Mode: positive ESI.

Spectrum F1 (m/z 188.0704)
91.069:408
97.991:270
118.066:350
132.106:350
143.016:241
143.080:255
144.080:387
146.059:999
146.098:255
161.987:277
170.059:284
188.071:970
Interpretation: Mass differences fit H2O to 170.059, CO2 to 144.080. By mass alone: 144.080 C10H10N+. No confident formula. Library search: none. Eluted at 0.8 min.

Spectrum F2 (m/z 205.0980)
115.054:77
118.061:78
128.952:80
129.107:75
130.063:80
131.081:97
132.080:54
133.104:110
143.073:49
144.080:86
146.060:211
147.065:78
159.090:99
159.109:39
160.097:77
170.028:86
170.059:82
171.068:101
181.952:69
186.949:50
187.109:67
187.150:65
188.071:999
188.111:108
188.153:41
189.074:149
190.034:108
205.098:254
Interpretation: Likely formula C11H12N2O2 ([M+H]+, ion C11H13N2O2+). Class: Carboxylic acids and derivatives. (p = 0.90). Eluted at 0.8 min.
Structure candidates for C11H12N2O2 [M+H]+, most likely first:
  Tryptophan, NC(Cc1c[nH]c2ccccc12)C(=O)O (0.24)
  2-(1H-indol-3-ylmethylamino)acetic acid, O=C(O)CNCc1c[nH]c2ccccc12 (0.10)
  other (0.66)
Peak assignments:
  115.054 C9H7+ (C2H6N2O2 lost)
  132.080 C9H10N+ (C2H3NO2 lost)
  144.080 C10H10N+ (CH3NO2 lost)
  146.060 C9H8NO+ (C2H5NO lost)
  170.059 C11H8NO+ (H2O + NH3 lost)
  171.068 C11H9NO+•
  188.071 C11H10NO2+ (NH3 lost)
  205.098 C11H13N2O2+ precursor

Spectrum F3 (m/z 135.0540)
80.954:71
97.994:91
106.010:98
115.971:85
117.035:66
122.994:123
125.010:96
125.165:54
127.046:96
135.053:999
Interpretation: The ion is C5H8N2NaO+. This ion alone may not settle the call. Eluted at 0.8 min.

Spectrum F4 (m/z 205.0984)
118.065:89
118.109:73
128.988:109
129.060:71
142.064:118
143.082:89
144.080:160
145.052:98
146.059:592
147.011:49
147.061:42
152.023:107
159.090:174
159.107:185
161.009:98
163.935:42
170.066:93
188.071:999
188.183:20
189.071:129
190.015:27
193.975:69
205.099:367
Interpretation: Likely Tryptophan, NC(Cc1c[nH]c2ccccc12)C(=O)O (C11H12N2O2, [M+H]+). Class: Indoles and derivatives. A better scan would help confirm this. (p = 0.87). Eluted at 0.9 min.
Structure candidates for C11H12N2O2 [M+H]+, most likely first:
  Tryptophan, NC(Cc1c[nH]c2ccccc12)C(=O)O (0.87)
  other (0.13)
Peak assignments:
  118.065 C8H8N+ (piece *c1c[nH]c2ccccc12)
  144.080 C10H10N+ (CH3NO2 lost)
  146.059 C9H8NO+ (C2H5NO lost)
  188.071 C11H10NO2+ (NH3 lost)
  205.099 C11H13N2O2+ precursor

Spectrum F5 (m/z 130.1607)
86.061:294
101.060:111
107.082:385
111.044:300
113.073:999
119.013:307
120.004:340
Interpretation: No confident formula. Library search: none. Eluted at 1.0 min.

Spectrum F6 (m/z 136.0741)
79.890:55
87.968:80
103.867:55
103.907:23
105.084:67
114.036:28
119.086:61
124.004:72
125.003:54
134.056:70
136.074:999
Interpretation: Ion formula probably C6H11NNaO+. This ion alone may not settle the call. Eluted at 1.3 min.

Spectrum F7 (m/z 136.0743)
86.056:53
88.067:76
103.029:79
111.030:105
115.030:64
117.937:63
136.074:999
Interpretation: Ion formula probably C6H11NNaO+. This ion alone may not settle the call. Eluted at 1.4 min.

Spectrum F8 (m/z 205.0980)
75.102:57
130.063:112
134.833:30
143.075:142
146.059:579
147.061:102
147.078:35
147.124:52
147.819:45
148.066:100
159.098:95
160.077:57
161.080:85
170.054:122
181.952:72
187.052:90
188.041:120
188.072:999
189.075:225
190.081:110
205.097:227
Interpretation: Likely formula C11H12N2O2 ([M+H]+, ion C11H13N2O2+). (p = 0.84). Eluted at 1.4 min.
Structure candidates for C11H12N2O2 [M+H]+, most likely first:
  Tryptophan, NC(Cc1c[nH]c2ccccc12)C(=O)O (0.17)
  2-(1H-indol-3-ylmethylamino)acetic acid, O=C(O)CNCc1c[nH]c2ccccc12 (0.10)
  other (0.73)
Peak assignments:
  146.059 C9H8NO+ (C2H5NO lost)
  160.077 C10H10NO+ (CH3NO lost)
  188.072 C11H10NO2+ (NH3 lost)
  205.097 C11H13N2O2+ precursor

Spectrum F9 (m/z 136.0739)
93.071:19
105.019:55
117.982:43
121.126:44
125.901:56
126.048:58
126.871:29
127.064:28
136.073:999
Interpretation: Ion formula probably C6H11NNaO+. This ion alone may not settle the call. Eluted at 1.4 min.

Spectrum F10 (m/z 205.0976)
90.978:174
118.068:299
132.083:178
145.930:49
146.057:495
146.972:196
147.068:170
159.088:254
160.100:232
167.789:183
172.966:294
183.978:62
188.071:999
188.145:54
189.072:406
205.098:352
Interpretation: Ion formula probably C11H13N2O2+. A better scan would help confirm this. Some main peaks are unassigned, so the spectrum may be mixed. Eluted at 1.5 min.

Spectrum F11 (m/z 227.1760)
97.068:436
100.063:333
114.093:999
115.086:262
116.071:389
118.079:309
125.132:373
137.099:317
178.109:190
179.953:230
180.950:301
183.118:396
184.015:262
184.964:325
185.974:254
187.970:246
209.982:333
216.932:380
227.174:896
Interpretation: Ion formula probably C12H23N2O2+. A better scan would help confirm this. Eluted at 1.5 min.

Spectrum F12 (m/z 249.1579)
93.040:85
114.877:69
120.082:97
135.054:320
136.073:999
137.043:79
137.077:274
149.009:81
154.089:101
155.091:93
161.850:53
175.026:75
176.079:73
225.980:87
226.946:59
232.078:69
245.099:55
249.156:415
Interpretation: Ion formula probably C12H22N2NaO2+. A better scan would help confirm this. (p = 0.65). Eluted at 1.5 min.
Peak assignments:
  136.073 C6H11NNaO+ (C6H11NO lost)
  249.156 C12H22N2NaO2+ precursor

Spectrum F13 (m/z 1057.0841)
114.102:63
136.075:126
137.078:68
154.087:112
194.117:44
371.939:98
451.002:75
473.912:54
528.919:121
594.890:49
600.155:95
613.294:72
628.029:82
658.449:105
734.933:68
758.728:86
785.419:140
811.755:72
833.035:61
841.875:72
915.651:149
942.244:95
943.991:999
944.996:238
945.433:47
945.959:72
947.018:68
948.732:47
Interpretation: By mass alone: 154.087 C8H12NO2+, 114.102 C5H12N3+. No confident formula. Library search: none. Eluted at 1.5 min.

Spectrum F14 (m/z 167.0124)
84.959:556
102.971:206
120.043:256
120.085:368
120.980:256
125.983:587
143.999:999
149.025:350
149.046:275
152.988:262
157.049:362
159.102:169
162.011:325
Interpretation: Probably not a sample metabolite as such: calcium adduct ion, CaC5H7N2O2+. (p = 0.86). Eluted at 1.8 min.

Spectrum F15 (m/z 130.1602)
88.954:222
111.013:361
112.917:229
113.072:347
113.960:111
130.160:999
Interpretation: Ion formula probably C8H20N+. Some main peaks are unassigned, so the spectrum may be mixed. Eluted at 2.0 min.

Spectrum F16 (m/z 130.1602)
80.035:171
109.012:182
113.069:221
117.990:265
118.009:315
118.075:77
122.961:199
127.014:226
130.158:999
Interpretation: Ion formula probably C8H20N+. Some main peaks are unassigned, so the spectrum may be mixed. Eluted at 2.0 min.

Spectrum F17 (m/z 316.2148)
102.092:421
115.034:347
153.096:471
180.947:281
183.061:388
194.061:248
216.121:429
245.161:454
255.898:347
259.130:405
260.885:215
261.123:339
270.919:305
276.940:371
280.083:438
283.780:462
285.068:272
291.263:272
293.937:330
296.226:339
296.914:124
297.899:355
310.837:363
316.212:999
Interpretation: Ion formula probably C16H30NO5+. A better scan would help confirm this. Some main peaks are unassigned, so the spectrum may be mixed. Eluted at 2.0 min.

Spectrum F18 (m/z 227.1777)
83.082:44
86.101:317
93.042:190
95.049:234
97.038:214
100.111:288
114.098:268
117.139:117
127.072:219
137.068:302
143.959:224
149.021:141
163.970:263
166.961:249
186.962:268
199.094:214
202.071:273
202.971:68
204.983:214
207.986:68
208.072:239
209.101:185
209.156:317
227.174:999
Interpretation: Ion formula probably C12H23N2O2+. This spectrum alone may not be enough to confirm it. Some main peaks are unassigned, so the spectrum may be mixed. Eluted at 2.1 min.

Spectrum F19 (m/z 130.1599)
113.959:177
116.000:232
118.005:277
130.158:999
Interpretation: Ion formula probably C8H20N+. Eluted at 2.1 min.

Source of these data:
Sample origin: Homo sapiens
MS platform: maXis
Study design: Skin molecules were sampled by swabbing the hands of volunteers and their mobile phones to test whether traces of a person can be detected on objects. Runs cover several hand samples per volunteer plus one phone sample.
Sample: extract: ethanol-water (1:1); material: hand skin swab; clinical group: healthy; method: C18 reverse phase, ESI positive, maXis
Dataset: Trace detection of skin molecules on objects Volunteers 1-11 MS/MS Data
